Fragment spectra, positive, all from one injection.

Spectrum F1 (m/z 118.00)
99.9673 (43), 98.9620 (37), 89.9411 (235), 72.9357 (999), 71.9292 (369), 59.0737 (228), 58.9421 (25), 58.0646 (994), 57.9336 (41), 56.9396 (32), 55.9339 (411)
Likely inorganic or metal-containing ion. (p = 0.80). Retention 0.5 min.

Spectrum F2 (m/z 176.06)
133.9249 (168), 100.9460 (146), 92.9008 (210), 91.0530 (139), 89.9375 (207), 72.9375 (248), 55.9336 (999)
Likely inorganic or metal-containing ion. (p = 0.80). Retention 0.5 min.

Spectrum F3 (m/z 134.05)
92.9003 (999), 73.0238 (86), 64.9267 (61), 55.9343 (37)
Likely inorganic or metal-containing ion. (p = 0.80). Retention 0.5 min.

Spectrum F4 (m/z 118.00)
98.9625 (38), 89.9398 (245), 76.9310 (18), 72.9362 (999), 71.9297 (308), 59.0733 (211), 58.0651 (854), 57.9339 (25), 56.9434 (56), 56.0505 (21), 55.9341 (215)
Likely inorganic or metal-containing ion. (p = 0.80). Retention 0.5 min.

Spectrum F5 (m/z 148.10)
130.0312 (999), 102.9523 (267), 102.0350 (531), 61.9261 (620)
Likely inorganic or metal-containing ion. A better scan would help confirm this. (p = 0.78). Retention 0.5 min.

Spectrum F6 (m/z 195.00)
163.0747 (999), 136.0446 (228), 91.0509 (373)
Likely inorganic or metal-containing ion. A better scan would help confirm this. (p = 0.78). Retention 0.5 min.

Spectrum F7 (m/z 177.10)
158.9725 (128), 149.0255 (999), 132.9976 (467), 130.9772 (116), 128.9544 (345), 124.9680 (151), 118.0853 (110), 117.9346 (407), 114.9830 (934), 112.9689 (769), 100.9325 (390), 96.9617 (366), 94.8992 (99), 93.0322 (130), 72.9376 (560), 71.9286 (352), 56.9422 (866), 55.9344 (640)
Likely inorganic or metal-containing ion. (p = 0.80). Retention 0.5 min.

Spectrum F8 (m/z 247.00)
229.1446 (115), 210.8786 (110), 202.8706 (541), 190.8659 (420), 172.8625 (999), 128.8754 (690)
Likely inorganic or metal-containing ion. (p = 0.80). Retention 0.5 min.

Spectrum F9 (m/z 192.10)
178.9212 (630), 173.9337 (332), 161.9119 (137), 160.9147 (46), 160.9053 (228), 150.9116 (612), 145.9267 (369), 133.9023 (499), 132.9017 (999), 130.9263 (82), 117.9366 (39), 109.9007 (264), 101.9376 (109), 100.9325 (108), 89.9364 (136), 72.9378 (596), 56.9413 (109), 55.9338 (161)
Likely inorganic or metal-containing ion. (p = 0.80). Retention 0.5 min.

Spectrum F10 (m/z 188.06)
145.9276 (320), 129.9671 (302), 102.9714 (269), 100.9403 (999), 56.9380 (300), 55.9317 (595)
Likely inorganic or metal-containing ion. A better scan would help confirm this. (p = 0.78). Retention 0.5 min.

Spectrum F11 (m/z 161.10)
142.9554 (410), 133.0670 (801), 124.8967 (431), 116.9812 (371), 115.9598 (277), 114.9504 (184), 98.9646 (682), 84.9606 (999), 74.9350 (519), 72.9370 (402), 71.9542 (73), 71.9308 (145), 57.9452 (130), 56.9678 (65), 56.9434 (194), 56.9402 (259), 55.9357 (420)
Likely inorganic or metal-containing ion. A better scan would help confirm this. (p = 0.78). Retention 0.5 min.

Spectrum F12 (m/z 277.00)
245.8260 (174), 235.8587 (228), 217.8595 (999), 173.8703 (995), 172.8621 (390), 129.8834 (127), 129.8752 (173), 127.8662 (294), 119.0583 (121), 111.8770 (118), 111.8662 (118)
Likely inorganic or metal-containing ion. (p = 0.80). Retention 0.5 min.

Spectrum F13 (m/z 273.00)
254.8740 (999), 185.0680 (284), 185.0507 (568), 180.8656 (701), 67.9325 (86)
Likely inorganic or metal-containing ion. A better scan would help confirm this. (p = 0.78). Retention 0.5 min.

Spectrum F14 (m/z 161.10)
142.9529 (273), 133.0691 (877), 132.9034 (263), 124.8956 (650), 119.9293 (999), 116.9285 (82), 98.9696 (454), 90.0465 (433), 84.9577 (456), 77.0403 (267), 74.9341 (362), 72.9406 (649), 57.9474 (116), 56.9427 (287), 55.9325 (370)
Likely inorganic or metal-containing ion. A better scan would help confirm this. (p = 0.78). Retention 0.5 min.

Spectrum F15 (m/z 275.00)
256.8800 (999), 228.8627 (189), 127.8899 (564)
Likely inorganic or metal-containing ion. (p = 0.80). Retention 0.5 min.

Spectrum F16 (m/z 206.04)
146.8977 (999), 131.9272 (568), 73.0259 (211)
Likely inorganic or metal-containing ion. A better scan would help confirm this. (p = 0.78). Retention 0.5 min.

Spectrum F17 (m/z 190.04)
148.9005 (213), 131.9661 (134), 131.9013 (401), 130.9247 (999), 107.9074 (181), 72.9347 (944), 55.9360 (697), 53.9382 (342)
Likely inorganic or metal-containing ion. A better scan would help confirm this. (p = 0.78). Retention 0.5 min.

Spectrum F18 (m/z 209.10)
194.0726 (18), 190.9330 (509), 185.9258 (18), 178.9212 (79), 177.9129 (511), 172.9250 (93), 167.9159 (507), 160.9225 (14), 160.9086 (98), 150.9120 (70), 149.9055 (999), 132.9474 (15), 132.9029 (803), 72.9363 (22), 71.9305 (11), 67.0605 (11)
Likely inorganic or metal-containing ion. (p = 0.80). Retention 0.5 min.

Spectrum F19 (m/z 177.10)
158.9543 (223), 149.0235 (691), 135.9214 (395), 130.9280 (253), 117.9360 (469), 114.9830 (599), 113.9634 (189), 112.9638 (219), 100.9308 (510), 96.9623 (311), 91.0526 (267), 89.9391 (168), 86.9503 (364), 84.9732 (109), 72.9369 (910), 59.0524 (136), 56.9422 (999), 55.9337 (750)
Likely inorganic or metal-containing ion. (p = 0.80). Retention 0.5 min.

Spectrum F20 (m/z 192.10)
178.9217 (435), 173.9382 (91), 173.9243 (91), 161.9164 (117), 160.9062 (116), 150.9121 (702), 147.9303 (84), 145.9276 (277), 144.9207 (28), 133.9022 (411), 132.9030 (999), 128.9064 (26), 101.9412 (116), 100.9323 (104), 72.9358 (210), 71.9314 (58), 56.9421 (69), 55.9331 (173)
Likely inorganic or metal-containing ion. (p = 0.80). Retention 0.5 min.

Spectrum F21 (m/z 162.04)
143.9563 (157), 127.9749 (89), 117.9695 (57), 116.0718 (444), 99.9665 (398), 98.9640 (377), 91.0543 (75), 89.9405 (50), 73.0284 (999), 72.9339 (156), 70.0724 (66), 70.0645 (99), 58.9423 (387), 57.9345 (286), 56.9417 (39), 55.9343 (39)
Small ions: 73.0284 C3H5O2+. Retention 0.5 min.

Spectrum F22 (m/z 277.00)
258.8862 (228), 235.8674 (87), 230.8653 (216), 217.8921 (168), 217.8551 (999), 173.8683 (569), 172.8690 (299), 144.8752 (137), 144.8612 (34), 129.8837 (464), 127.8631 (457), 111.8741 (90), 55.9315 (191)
Likely inorganic or metal-containing ion. (p = 0.80). Retention 0.5 min.

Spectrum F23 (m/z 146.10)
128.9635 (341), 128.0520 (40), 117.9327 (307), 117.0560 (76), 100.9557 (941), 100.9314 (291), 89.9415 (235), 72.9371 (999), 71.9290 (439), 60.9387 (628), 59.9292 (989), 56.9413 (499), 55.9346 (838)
Likely inorganic or metal-containing ion. (p = 0.80). Retention 0.5 min.

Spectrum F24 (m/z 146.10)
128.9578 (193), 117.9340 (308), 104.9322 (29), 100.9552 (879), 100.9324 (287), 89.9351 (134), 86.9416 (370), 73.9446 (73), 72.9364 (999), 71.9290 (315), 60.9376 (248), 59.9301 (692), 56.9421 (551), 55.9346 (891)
Likely inorganic or metal-containing ion. (p = 0.80). Retention 0.5 min.

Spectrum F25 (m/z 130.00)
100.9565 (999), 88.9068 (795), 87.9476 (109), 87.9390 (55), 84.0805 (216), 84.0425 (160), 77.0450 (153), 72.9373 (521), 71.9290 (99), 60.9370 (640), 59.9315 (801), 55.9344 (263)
Likely inorganic or metal-containing ion. (p = 0.80). Retention 0.5 min.

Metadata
Source: Mus musculus
Instrument: ABI Sciex 5600 TripleTOF
Treatment: none (chow diet)
Material: serum
Genotype: Ahr knockout (Ahr-/-)
This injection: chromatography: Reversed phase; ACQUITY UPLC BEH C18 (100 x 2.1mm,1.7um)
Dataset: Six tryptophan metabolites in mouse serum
